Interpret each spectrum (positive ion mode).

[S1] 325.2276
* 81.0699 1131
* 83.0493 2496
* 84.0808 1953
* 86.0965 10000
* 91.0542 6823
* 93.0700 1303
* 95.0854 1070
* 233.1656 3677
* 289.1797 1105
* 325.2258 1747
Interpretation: Likely Denatonium, CC[N+](CC)(CC(=O)Nc1c(C)cccc1C)Cc1ccccc1 (C21H29N2O, [M]+). (p = 0.80). Eluted at 4.1 min.
Ranked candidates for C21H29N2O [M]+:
- Denatonium, CC[N+](CC)(CC(=O)Nc1c(C)cccc1C)Cc1ccccc1 (80%)
- none of these (20%)
Assigned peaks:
- m/z 81.0699 C6H9+
- m/z 83.0493 C5H7O+
- m/z 84.0808 C5H10N+
- m/z 86.0965 C5H12N+
- m/z 91.0542 C7H7+ benzyl/tropylium
- m/z 93.0700 C7H9+ (*Cc1ccccc1)
- m/z 95.0854 C7H11+
- m/z 233.1656 C14H21N2O+ loss of C7H8
- m/z 325.2258 precursor

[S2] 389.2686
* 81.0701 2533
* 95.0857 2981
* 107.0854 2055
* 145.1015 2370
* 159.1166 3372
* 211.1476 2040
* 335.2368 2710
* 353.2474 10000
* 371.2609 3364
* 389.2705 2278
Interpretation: [M+H-2H2O]+ of C24H40O6; probably CC(CCC(=O)O)C1CCC2C3C(O)C(O)C4CC(O)CCC4(C)C3CC(O)C12C or a near isomer. Class: Steroids and steroid derivatives. (p = 0.80). Eluted at 4.1 min.
Ranked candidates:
- 3beta,7alpha,12alpha-Trihydroxychol-5-en-24-oic Acid, CC(CCC(=O)O)C1CCC2C3C(O)C=C4CC(O)CCC4(C)C3CC(O)C12C as [M+H-H2O]+ (11%)
- CC(CCC(=O)O)C1CCC2C3C(O)C(O)C4CC(O)CCC4(C)C3CC(O)C12C as [M+H-2H2O]+ (5%)
- CC(CCC(=O)O)C1CCC2C3C(=O)C(O)C4CC(O)CCC4(C)C3CCC12C as [M+H-H2O]+ (4%)
- none of these (80%)
Assigned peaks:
- m/z 81.0701 C6H9+
- m/z 95.0857 C7H11+
- m/z 107.0854 C8H11+
- m/z 145.1015 C11H13+
- m/z 159.1166 C12H15+
- m/z 211.1476 C16H19+
- m/z 335.2368 C24H31O+ loss of 3 H2O
- m/z 353.2474 C24H33O2+ loss of 2 H2O
- m/z 389.2705 precursor

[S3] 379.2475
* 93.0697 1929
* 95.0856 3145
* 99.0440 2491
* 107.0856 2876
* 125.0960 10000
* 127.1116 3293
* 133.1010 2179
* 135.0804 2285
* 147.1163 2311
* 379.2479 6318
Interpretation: Likely formula C22H34O5 ([M+H]+, ion C22H35O5+). (p = 0.78). Eluted at 4.1 min.
Assigned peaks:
- m/z 93.0697 C7H9+
- m/z 95.0856 C7H11+
- m/z 99.0440 C5H7O2+
- m/z 107.0856 C8H11+
- m/z 125.0960 C8H13O+
- m/z 127.1116 C8H15O+
- m/z 133.1010 C10H13+
- m/z 135.0804 C9H11O+
- m/z 147.1163 C11H15+
- m/z 379.2479 precursor

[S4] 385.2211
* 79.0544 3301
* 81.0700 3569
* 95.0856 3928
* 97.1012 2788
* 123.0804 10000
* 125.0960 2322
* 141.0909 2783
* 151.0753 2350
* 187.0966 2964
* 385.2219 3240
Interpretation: Best ion formula, uncertain: C20H33O7+. Another ion of the same compound would help confirm this. (p = 0.61). Eluted at 4.2 min.
Assigned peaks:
- m/z 79.0544 C6H7+
- m/z 81.0700 C6H9+
- m/z 95.0856 C7H11+
- m/z 97.1012 C7H13+
- m/z 123.0804 C8H11O+
- m/z 125.0960 C8H13O+
- m/z 141.0909 C8H13O2+
- m/z 151.0753 C9H11O2+
- m/z 187.0966 C9H15O4+
- m/z 385.2219 precursor

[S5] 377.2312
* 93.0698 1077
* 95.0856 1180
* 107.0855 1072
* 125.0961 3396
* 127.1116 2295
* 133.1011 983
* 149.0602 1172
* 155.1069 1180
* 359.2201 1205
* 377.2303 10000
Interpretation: Best ion formula, uncertain: C22H33O5+. (p = 0.84). Eluted at 4.2 min.
Assigned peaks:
- m/z 93.0698 C7H9+
- m/z 95.0856 C7H11+
- m/z 107.0855 C8H11+
- m/z 125.0961 C8H13O+
- m/z 127.1116 C8H15O+
- m/z 133.1011 C10H13+
- m/z 149.0602 C9H9O2+
- m/z 155.1069 C9H15O2+
- m/z 377.2303 precursor

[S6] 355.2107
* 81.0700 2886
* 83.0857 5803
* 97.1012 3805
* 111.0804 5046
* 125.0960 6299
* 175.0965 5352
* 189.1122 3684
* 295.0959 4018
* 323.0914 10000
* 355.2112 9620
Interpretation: Best ion formula, uncertain: C19H31O6+. (p = 0.88). Eluted at 4.2 min.
Assigned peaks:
- m/z 81.0700 C6H9+
- m/z 83.0857 C6H11+
- m/z 97.1012 C7H13+
- m/z 111.0804 C7H11O+
- m/z 125.0960 C8H13O+
- m/z 175.0965 C8H15O4+
- m/z 189.1122 C9H17O4+
- m/z 355.2112 precursor

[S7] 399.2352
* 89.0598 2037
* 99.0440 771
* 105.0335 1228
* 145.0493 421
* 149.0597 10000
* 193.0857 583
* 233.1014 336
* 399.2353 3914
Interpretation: Likely formula C19H36O7 ([M+Na]+, ion C19H36NaO7+). This scan alone may not settle the call. (p = 0.75). Eluted at 4.2 min.
Assigned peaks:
- m/z 89.0598 C4H9O2+
- m/z 99.0440 C5H7O2+
- m/z 105.0335 C7H5O+
- m/z 145.0493 C6H9O4+
- m/z 149.0597 C9H9O2+
- m/z 193.0857 C11H13O3+
- m/z 399.2353 precursor

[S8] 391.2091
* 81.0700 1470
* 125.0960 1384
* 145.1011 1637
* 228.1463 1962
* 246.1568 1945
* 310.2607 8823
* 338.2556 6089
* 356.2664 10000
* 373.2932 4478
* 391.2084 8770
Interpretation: Best ion formula, uncertain: C20H32NaO6+. This scan alone may not settle the call. Some main peaks are unassigned, so the spectrum may be mixed. Eluted at 4.3 min.

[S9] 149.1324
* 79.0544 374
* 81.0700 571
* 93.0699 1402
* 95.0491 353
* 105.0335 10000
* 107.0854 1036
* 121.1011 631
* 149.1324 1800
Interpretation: Ion formula C11H17+; adduct and structure open. Eluted at 4.3 min.

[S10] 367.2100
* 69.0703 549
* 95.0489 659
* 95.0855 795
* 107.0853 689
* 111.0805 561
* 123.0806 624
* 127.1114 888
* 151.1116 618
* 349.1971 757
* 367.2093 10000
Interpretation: Best ion formula, uncertain: C20H31O6+. Another ion of the same compound would help confirm this. (p = 0.83). Eluted at 4.3 min.
Assigned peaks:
- m/z 69.0703 C5H9+
- m/z 95.0489 C6H7O+
- m/z 95.0855 C7H11+
- m/z 107.0853 C8H11+
- m/z 111.0805 C7H11O+
- m/z 123.0806 C8H11O+
- m/z 127.1114 C8H15O+
- m/z 151.1116 C10H15O+
- m/z 367.2093 precursor

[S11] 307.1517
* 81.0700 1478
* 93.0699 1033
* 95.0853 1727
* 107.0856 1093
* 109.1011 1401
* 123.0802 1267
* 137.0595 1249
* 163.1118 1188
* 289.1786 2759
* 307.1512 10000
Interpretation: Likely formula C15H24O5 ([M+Na]+, ion C15H24NaO5+). (p = 0.91). Eluted at 4.3 min.
Ranked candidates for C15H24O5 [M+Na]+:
- CC1CCC2C(C)C(O)OC3OCC4(C)CC1C32OO4 (10%)
- CC1CCC2C(C)CCC3C(C)C(=O)OC(O1)C23OO (7%)
- none of these (83%)
Assigned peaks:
- m/z 81.0700 C6H9+
- m/z 93.0699 C7H9+
- m/z 95.0853 C7H11+
- m/z 107.0856 C8H11+
- m/z 109.1011 C8H13+
- m/z 123.0802 C8H11O+
- m/z 137.0595 C8H9O2+
- m/z 163.1118 C11H15O+
- m/z 307.1512 precursor

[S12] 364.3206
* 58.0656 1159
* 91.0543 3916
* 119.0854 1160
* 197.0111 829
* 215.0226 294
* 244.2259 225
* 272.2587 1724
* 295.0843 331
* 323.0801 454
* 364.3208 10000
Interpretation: Likely formula C23H42NO2 ([M]+, ion C23H42NO2+). Class: Benzene and substituted derivatives. (p = 0.87). Eluted at 4.4 min.
Ranked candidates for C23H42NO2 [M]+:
- benzoxonium chloride, CCCCCCCCCCCC[N+](CCO)(CCO)Cc1ccccc1 (21%)
- C[N+](C)(CCCCCCCCCCCCC(O)CO)Cc1ccccc1 (in silico) (14%)
- none of these (65%)
Assigned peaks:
- m/z 58.0656 C3H8N+
- m/z 91.0543 C7H7+
- m/z 119.0854 C9H11+
- m/z 272.2587 C16H34NO2+ loss of C7H8
- m/z 364.3208 precursor

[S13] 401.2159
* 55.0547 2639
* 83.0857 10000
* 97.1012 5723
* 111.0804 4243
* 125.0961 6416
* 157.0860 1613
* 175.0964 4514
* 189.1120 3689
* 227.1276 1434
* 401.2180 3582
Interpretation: Best ion formula, uncertain: C20H33O8+. (p = 0.70). Eluted at 4.4 min.
Assigned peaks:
- m/z 55.0547 C4H7+
- m/z 83.0857 C6H11+
- m/z 97.1012 C7H13+
- m/z 111.0804 C7H11O+
- m/z 125.0961 C8H13O+
- m/z 157.0860 C8H13O3+
- m/z 175.0964 C8H15O4+
- m/z 189.1120 C9H17O4+
- m/z 227.1276 C12H19O4+
- m/z 401.2180 precursor

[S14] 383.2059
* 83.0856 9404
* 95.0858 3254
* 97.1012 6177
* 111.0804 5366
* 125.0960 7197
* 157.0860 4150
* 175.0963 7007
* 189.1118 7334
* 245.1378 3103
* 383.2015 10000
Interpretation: Candidate ion formulas, none certain: C20H31O7+ 0.82. Top candidate: [M+H]+ of C20H30O7. Assuming C20H31O7+: assigned ions: 245.1378 C12H21O5+, 189.1118 C9H17O4+, 175.0963 C8H15O4+, 157.0860 C8H13O3+, 125.0960 C8H13O+, 111.0804 C7H11O+, 97.1012 C7H13+, 95.0858 C7H11+, 83.0856 C6H11+. Eluted at 4.4 min.

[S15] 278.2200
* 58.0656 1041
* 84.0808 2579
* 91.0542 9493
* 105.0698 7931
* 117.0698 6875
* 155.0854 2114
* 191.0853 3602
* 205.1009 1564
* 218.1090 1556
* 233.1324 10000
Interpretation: Low-mass fragments fit 84.0808 C5H10N+, 58.0656 C3H8N+. Often a marker: 84.0808 (lysine or pipecolate immonium); isomers are possible. Eluted at 4.4 min.

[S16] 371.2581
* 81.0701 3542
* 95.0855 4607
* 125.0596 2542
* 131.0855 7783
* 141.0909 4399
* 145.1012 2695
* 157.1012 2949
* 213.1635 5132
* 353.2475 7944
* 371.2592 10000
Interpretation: Ion formula C24H35O3+; adduct and structure open. Class: Steroids and steroid derivatives. This scan alone may not settle the call. (p = 0.97). Eluted at 4.4 min.
Ranked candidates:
- 3,12-Diketocholanic acid, CC(CCC(=O)O)C1CCC2C3CCC4CC(=O)CCC4(C)C3CC(=O)C12C as [M+H-H2O]+ (30%)
- 3alpha,12beta-Dihydroxy-11-oxo-5beta-cholan-24-oic Acid, CC(CCC(=O)O)C1CCC2C3CCC4CC(O)CCC4(C)C3C(=O)C(O)C12C as [M+H-2H2O]+ (5%)
- none of these (65%)
Assigned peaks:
- m/z 81.0701 C6H9+
- m/z 95.0855 C7H11+
- m/z 125.0596 C7H9O2+
- m/z 131.0855 C10H11+
- m/z 141.0909 C8H13O2+
- m/z 145.1012 C11H13+
- m/z 157.1012 C12H13+
- m/z 213.1635 C16H21+
- m/z 353.2475 C24H33O2+ loss of H2O
- m/z 371.2592 precursor

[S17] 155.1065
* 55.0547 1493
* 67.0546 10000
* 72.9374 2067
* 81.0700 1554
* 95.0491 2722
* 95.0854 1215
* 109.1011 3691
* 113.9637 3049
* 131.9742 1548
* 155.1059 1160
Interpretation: Likely formula C9H14O2 ([M+H]+, ion C9H15O2+). (p = 0.90). Eluted at 4.4 min.
Assigned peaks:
- m/z 55.0547 C4H7+
- m/z 67.0546 C5H7+ loss of C4H8O2
- m/z 81.0700 C6H9+ loss of C3H6O2
- m/z 95.0491 C6H7O+ loss of C3H8O
- m/z 95.0854 C7H11+ loss of C2H4O2
- m/z 109.1011 C8H13+ loss of CH2O2
- m/z 155.1059 precursor

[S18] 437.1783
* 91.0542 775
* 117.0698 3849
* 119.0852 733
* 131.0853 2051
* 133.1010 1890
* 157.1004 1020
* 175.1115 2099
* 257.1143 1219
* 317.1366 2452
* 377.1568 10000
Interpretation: Losses from the precursor: C2H4O2 to 377.1568, C6H12O6 to 257.1143. Low-mass fragments fit 133.1010 C10H13+, 131.0853 C10H11+, 119.0852 C9H11+, 117.0698 C9H9+, 91.0542 C7H7+. Candidate ion formulas, none certain: C20H30NaO9+ 0.38. Eluted at 4.5 min.

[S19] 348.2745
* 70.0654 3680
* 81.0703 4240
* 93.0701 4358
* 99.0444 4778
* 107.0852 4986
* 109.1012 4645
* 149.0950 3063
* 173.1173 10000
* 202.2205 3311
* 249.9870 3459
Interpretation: Best ion formula, uncertain: C18H38NO5+. (p = 0.70). Eluted at 4.5 min.
Assigned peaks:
- m/z 81.0703 C6H9+
- m/z 93.0701 C7H9+
- m/z 99.0444 C5H7O2+
- m/z 107.0852 C8H11+
- m/z 109.1012 C8H13+
- m/z 173.1173 C9H17O3+

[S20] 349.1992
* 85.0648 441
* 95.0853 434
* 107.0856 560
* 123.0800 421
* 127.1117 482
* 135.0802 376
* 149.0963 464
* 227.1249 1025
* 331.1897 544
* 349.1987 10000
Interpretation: Best ion formula, uncertain: C18H30NaO5+. This spectrum alone may not be enough to confirm it. (p = 0.59). Eluted at 4.5 min.
Assigned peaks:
- m/z 85.0648 C5H9O+
- m/z 95.0853 C7H11+
- m/z 107.0856 C8H11+
- m/z 123.0800 C8H11O+
- m/z 127.1117 C8H15O+
- m/z 135.0802 C9H11O+
- m/z 149.0963 C10H13O+
- m/z 227.1249 C10H20NaO4+
- m/z 349.1987 precursor

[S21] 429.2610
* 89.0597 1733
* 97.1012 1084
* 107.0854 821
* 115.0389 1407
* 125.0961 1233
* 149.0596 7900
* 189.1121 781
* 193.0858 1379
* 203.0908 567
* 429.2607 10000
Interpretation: Likely formula C24H38O5 ([M+Na]+, ion C24H38NaO5+). This scan alone may not settle the call. (p = 0.81). Eluted at 4.5 min.
Ranked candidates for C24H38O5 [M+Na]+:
- 3-Dehydrocholic acid, CC(CCC(=O)O)C1CCC2C3C(O)CC4CC(=O)CCC4(C)C3CC(O)C12C (19%)
- 3alpha,6beta,7beta-Trihydroxy-5beta-chol-22-en-24-oic Acid, CC(C=CC(=O)O)C1CCC2C3C(O)C(O)C4CC(O)CCC4(C)C3CCC12C (4%)
- none of these (77%)
Assigned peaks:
- m/z 97.1012 C7H13+
- m/z 107.0854 C8H11+
- m/z 115.0389 C5H7O3+
- m/z 125.0961 C8H13O+
- m/z 149.0596 C9H9O2+
- m/z 189.1121 C9H17O4+
- m/z 193.0858 C11H13O3+
- m/z 203.0908 C9H15O5+
- m/z 429.2607 precursor

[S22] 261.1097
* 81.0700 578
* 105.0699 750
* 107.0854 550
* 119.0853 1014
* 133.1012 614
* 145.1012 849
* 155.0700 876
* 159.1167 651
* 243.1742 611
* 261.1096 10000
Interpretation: Likely formula C13H18O4 ([M+Na]+, ion C13H18NaO4+). (p = 0.78). Eluted at 4.5 min.
Assigned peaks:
- m/z 81.0700 C6H9+
- m/z 105.0699 C8H9+
- m/z 107.0854 C8H11+
- m/z 119.0853 C9H11+
- m/z 133.1012 C10H13+
- m/z 145.1012 C11H13+
- m/z 155.0700 C8H11O3+
- m/z 159.1167 C12H15+
- m/z 261.1096 precursor

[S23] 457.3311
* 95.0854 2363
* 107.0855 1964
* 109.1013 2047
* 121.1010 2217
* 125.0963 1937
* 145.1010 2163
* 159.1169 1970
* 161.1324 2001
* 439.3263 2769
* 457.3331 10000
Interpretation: Ion formula C29H45O4+; adduct and structure open. (p = 1.00). Eluted at 4.5 min.
Assigned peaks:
- m/z 95.0854 C7H11+
- m/z 107.0855 C8H11+
- m/z 109.1013 C8H13+
- m/z 121.1010 C9H13+
- m/z 125.0963 C8H13O+
- m/z 145.1010 C11H13+
- m/z 159.1169 C12H15+
- m/z 161.1324 C12H17+
- m/z 457.3331 precursor

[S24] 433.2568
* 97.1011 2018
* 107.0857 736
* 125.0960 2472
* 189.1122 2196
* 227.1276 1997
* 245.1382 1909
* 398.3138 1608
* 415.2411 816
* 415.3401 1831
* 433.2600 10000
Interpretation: Low-mass fragments fit 125.0960 C8H13O+, 107.0857 C8H11+, 97.1011 C7H13+. Eluted at 4.6 min.

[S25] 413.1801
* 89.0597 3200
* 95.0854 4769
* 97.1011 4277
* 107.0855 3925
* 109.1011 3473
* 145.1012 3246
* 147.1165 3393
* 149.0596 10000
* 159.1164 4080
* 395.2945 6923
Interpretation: Likely formula C20H28O9 ([M+H]+, ion C20H29O9+). This scan alone may not settle the call. (p = 0.77). Eluted at 4.6 min.
Assigned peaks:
- m/z 89.0597 C4H9O2+
- m/z 95.0854 C7H11+
- m/z 97.1011 C7H13+
- m/z 107.0855 C8H11+
- m/z 109.1011 C8H13+
- m/z 145.1012 C11H13+
- m/z 147.1165 C11H15+
- m/z 149.0596 C9H9O2+
- m/z 159.1164 C12H15+

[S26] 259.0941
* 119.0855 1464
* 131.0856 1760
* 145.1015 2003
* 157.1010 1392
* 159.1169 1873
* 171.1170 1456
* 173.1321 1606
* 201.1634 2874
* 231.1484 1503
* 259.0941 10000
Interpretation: Best ion formula, uncertain: C13H16NaO4+. (p = 0.50). Eluted at 4.6 min.
Assigned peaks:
- m/z 119.0855 C9H11+
- m/z 131.0856 C10H11+
- m/z 145.1015 C11H13+
- m/z 157.1010 C12H13+
- m/z 259.0941 precursor

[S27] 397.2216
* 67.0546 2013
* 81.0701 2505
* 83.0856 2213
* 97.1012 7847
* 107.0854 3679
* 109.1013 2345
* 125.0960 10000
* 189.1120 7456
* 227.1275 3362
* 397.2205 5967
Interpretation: Best ion formula, uncertain: C21H33O7+. Another ion of the same compound would help confirm this. (p = 0.88). Eluted at 4.6 min.
Assigned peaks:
- m/z 67.0546 C5H7+
- m/z 81.0701 C6H9+
- m/z 83.0856 C6H11+
- m/z 97.1012 C7H13+
- m/z 107.0854 C8H11+
- m/z 109.1013 C8H13+
- m/z 125.0960 C8H13O+
- m/z 189.1120 C9H17O4+
- m/z 227.1275 C12H19O4+
- m/z 397.2205 precursor

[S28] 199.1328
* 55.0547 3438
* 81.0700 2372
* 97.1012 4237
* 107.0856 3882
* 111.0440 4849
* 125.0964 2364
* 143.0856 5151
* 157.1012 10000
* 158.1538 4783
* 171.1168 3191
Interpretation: Ion formula C11H19O3+; adduct and structure open. (p = 0.92). Eluted at 4.6 min.
Assigned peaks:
- m/z 55.0547 C4H7+
- m/z 81.0700 C6H9+
- m/z 97.1012 C7H13+
- m/z 107.0856 C8H11+ loss of C3H8O3
- m/z 111.0440 C6H7O2+ loss of C5H12O
- m/z 125.0964 C8H13O+ loss of C3H6O2

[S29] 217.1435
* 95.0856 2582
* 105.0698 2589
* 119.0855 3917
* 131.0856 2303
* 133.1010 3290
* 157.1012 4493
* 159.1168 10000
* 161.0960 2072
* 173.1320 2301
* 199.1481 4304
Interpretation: Likely formula C11H20O4 ([M+H]+, ion C11H21O4+). Eluted at 4.6 min.

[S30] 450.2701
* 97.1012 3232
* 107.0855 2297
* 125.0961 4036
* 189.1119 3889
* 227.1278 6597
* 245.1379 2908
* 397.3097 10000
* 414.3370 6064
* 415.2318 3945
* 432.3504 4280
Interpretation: Ion formula C21H40NO9+; adduct and structure open. Class: Glycerolipids. This scan alone may not settle the call. (p = 0.98). Eluted at 4.7 min.
Assigned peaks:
- m/z 97.1012 C7H13+
- m/z 107.0855 C8H11+
- m/z 125.0961 C8H13O+
- m/z 189.1119 C9H17O4+
- m/z 227.1278 C12H19O4+
- m/z 245.1379 C12H21O5+
- m/z 415.2318 C21H35O8+ loss of H2O + NH3

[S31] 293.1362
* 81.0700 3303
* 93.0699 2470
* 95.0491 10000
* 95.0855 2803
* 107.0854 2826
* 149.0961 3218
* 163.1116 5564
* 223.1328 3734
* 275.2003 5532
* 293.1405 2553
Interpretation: Best ion formula, uncertain: C14H22NaO5+. This scan alone may not settle the call. (p = 0.72). Eluted at 4.7 min.
Assigned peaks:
- m/z 81.0700 C6H9+
- m/z 93.0699 C7H9+
- m/z 95.0491 C6H7O+
- m/z 95.0855 C7H11+
- m/z 107.0854 C8H11+
- m/z 149.0961 C10H13O+
- m/z 163.1116 C11H15O+
- m/z 223.1328 C13H19O3+ loss of CH3NaO2

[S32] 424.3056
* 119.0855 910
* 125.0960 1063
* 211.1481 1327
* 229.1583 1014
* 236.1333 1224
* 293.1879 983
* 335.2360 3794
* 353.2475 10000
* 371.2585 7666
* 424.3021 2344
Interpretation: [M+NH4]+ of C24H38O5; probably 3-Dehydrocholic acid, CC(CCC(=O)O)C1CCC2C3C(O)CC4CC(=O)CCC4(C)C3CC(O)C12C or a near isomer. Class: Steroids and steroid derivatives. (p = 0.83). Eluted at 4.7 min.
Ranked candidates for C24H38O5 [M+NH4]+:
- 3-Dehydrocholic acid, CC(CCC(=O)O)C1CCC2C3C(O)CC4CC(=O)CCC4(C)C3CC(O)C12C (37%)
- none of these (63%)
Assigned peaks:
- m/z 119.0855 C9H11+
- m/z 125.0960 C8H13O+
- m/z 211.1481 C16H19+
- m/z 229.1583 C16H21O+
- m/z 335.2360 C24H31O+ loss of H11NO4
- m/z 353.2475 C24H33O2+ loss of H9NO3
- m/z 371.2585 C24H35O3+ loss of 2 H2O + NH3
- m/z 424.3021 precursor

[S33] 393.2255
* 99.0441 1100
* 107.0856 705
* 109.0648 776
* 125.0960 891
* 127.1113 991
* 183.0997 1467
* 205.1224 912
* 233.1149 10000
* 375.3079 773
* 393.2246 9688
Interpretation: Likely formula C20H34O6 ([M+Na]+, ion C20H34NaO6+). (p = 0.86). Eluted at 4.7 min.
Assigned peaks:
- m/z 99.0441 C5H7O2+
- m/z 107.0856 C8H11+
- m/z 109.0648 C7H9O+
- m/z 125.0960 C8H13O+
- m/z 127.1113 C8H15O+
- m/z 183.0997 C8H16NaO3+
- m/z 205.1224 C13H17O2+
- m/z 233.1149 C12H18NaO3+
- m/z 393.2246 precursor

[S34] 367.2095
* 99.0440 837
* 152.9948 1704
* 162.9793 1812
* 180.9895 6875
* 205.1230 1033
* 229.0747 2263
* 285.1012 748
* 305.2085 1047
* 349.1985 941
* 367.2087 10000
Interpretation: Best ion formula, uncertain: C18H32NaO6+. This scan alone may not settle the call. Eluted at 4.7 min.

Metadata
Source given for the study: environmental samples
MS platform: Q Exactive
Preparation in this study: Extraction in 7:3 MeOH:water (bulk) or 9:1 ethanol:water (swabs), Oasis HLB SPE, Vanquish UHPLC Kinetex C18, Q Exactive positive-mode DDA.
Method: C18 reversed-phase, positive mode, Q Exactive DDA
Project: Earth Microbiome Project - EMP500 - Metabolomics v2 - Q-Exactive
